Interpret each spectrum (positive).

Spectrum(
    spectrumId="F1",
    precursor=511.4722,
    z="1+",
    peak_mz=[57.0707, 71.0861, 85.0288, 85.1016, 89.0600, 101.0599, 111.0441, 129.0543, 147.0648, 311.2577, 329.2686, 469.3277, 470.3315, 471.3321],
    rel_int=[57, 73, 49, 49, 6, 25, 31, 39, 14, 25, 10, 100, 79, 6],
    assignment=["C4H9+", "C5H11+", "C4H5O2+", "C6H13+", "", "C5H9O2+", "C6H7O2+", "C6H9O3+", "C6H11O4+", "", "C19H37O4+", "", "", ""]
)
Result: Composition C32H63O4+; not identified further. Class: Fatty Acyls. Retention time: 10.3 min.

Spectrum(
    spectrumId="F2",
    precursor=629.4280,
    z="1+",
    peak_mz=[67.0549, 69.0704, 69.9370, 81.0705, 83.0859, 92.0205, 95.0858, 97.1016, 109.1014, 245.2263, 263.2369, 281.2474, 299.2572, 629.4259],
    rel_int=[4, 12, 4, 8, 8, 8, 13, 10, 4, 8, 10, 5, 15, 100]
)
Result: Fragments with one fitting formula: 109.1014 C8H13+, 97.1016 C7H13+, 95.0858 C7H11+, 83.0859 C6H11+, 81.0705 C6H9+, 69.0704 C5H9+, 67.0549 C5H7+. Formula: undetermined. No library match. Retention time: 10.3 min.

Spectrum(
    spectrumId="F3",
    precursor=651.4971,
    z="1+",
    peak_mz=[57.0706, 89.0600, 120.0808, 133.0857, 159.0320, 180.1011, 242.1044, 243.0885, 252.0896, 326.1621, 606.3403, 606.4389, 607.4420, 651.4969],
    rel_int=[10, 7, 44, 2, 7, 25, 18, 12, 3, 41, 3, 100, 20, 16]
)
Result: Fragments with one fitting formula: 120.0808 C8H10N+, 89.0600 C4H9O2+. Possible markers: 120.0808 (phenylalanine immonium). Formula: undetermined. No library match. Retention time: 10.3 min.

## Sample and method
Source: Homo sapiens
Mass spectrometer: Q-Exactive MS
Study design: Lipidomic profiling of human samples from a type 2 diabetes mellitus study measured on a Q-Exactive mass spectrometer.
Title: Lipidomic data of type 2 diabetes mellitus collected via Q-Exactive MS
Tags: metabolomics
